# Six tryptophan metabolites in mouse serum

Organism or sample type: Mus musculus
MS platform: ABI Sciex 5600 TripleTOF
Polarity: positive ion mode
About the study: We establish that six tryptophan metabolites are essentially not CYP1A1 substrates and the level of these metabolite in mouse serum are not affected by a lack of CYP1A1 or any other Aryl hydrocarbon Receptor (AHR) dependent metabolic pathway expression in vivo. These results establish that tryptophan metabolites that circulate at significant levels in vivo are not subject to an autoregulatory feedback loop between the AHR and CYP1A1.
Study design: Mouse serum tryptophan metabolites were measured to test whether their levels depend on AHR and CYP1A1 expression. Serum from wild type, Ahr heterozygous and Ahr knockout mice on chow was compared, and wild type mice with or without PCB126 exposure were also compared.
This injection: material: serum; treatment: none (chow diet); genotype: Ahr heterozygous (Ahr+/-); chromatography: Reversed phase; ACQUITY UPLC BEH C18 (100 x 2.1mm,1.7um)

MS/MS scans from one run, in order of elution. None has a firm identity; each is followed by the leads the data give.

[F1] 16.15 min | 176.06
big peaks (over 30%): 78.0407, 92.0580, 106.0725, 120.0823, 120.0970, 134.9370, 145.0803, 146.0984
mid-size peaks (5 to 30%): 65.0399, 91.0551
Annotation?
Reads as inorganic or metal-containing ion. A better scan would help confirm this. (p = 0.78)

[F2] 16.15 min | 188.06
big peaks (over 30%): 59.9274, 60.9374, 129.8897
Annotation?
Reads as inorganic or metal-containing ion. A better scan would help confirm this. (p = 0.78)

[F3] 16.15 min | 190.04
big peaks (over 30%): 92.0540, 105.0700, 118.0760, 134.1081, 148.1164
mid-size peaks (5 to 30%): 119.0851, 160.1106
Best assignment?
Reads as inorganic or metal-containing ion. A better scan would help confirm this. (p = 0.78)

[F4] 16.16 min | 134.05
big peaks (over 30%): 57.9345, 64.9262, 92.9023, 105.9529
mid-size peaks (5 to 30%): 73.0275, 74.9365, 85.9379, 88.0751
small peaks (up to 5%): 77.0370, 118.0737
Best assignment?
Reads as inorganic or metal-containing ion. (p = 0.80)

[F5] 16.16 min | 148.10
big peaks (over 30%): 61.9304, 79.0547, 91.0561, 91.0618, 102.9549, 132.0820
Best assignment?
Reads as inorganic or metal-containing ion. A better scan would help confirm this. (p = 0.78)

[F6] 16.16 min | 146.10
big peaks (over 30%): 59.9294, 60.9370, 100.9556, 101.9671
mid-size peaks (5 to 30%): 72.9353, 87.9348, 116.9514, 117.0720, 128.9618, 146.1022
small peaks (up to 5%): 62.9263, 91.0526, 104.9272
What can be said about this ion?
Reads as inorganic or metal-containing ion. (p = 0.80)

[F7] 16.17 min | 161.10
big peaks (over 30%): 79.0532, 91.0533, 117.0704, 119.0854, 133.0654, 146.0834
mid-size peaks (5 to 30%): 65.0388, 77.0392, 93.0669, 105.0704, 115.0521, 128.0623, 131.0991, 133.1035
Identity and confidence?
No confident formula. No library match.

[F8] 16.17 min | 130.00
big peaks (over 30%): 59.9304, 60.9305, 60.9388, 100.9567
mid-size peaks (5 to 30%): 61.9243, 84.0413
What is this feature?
Reads as inorganic or metal-containing ion. (p = 0.80)

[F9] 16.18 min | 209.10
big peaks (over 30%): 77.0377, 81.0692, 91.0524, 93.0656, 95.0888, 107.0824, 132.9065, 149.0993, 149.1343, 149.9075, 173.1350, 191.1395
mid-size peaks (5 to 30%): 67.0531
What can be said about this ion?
Reads as inorganic or metal-containing ion. A better scan would help confirm this. (p = 0.78)

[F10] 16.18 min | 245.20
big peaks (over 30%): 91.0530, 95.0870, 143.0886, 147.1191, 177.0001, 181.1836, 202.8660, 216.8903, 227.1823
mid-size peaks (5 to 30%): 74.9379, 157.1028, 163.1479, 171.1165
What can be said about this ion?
Reads as inorganic or metal-containing ion. A better scan would help confirm this. (p = 0.78)

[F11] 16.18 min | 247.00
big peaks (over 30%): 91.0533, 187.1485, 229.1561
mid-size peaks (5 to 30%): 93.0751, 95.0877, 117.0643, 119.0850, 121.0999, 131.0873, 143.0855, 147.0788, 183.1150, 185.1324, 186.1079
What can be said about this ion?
Reads as inorganic or metal-containing ion. A better scan would help confirm this. (p = 0.78)

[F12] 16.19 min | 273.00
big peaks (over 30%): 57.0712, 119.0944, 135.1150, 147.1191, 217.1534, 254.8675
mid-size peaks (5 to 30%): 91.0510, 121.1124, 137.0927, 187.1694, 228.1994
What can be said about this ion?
Reads as inorganic or metal-containing ion. A better scan would help confirm this. (p = 0.78)

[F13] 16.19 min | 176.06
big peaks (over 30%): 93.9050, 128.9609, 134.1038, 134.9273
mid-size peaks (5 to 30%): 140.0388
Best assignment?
Reads as inorganic or metal-containing ion. A better scan would help confirm this. (p = 0.78)

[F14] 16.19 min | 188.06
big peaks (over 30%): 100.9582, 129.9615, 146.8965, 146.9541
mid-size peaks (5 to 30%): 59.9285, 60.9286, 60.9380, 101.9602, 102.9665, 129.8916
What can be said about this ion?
Reads as inorganic or metal-containing ion. (p = 0.80)

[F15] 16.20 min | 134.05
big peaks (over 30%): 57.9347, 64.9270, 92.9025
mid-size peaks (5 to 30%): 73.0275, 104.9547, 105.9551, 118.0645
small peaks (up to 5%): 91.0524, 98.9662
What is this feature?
Reads as inorganic or metal-containing ion. (p = 0.80)

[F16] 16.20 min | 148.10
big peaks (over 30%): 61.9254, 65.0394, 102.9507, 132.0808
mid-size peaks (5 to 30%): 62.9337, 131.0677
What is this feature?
Reads as inorganic or metal-containing ion. A better scan would help confirm this. (p = 0.78)

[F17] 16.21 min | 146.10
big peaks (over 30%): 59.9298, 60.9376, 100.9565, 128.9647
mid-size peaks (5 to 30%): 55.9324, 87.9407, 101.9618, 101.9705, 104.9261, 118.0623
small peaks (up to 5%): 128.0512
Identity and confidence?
Reads as inorganic or metal-containing ion. (p = 0.80)

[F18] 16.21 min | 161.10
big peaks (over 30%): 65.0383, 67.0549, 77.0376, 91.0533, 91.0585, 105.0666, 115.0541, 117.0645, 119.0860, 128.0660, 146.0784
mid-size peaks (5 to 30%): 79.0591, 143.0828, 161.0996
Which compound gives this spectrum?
No confident formula. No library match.

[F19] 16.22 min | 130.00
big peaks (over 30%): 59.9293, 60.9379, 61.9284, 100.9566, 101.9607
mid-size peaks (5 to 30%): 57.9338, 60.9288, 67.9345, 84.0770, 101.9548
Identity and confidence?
Reads as inorganic or metal-containing ion. (p = 0.80)

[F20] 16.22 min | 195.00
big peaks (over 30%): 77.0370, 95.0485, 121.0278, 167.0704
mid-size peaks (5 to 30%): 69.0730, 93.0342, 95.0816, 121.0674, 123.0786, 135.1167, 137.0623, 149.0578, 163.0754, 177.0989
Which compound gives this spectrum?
No confident formula. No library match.

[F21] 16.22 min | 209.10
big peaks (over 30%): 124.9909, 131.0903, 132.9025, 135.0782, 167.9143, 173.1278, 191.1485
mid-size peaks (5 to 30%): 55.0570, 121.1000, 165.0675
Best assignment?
Reads as inorganic or metal-containing ion. A better scan would help confirm this. (p = 0.78)

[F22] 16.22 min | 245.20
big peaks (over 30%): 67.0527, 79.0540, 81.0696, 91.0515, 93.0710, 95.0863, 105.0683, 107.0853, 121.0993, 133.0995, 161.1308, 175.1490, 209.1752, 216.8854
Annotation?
Reads as inorganic or metal-containing ion. A better scan would help confirm this. (p = 0.78)

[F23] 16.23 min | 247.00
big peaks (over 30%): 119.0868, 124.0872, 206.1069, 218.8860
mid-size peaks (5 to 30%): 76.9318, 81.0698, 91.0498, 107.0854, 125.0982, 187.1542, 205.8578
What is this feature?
Reads as inorganic or metal-containing ion. A better scan would help confirm this. (p = 0.78)

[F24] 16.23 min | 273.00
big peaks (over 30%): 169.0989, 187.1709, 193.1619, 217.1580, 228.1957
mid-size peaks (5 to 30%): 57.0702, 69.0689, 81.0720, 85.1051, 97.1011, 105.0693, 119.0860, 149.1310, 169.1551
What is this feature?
Reads as inorganic or metal-containing ion. A better scan would help confirm this. (p = 0.78)

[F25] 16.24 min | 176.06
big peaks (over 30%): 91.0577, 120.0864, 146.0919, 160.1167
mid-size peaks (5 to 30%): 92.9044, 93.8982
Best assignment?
Reads as inorganic or metal-containing ion. A better scan would help confirm this. (p = 0.78)

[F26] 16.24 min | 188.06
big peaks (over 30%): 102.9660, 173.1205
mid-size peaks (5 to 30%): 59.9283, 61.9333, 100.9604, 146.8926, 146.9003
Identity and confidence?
Reads as inorganic or metal-containing ion. A better scan would help confirm this. (p = 0.78)

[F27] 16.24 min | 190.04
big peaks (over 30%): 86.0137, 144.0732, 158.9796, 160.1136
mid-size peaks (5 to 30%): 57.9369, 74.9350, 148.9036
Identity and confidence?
Reads as inorganic or metal-containing ion. A better scan would help confirm this. (p = 0.78)

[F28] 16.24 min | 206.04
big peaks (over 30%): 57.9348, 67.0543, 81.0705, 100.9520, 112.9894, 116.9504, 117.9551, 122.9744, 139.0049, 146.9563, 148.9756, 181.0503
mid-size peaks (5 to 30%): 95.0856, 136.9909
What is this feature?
No confident formula. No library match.

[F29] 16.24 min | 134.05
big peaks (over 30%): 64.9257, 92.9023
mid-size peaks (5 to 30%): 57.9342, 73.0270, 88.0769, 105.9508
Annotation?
Reads as inorganic or metal-containing ion. (p = 0.80)
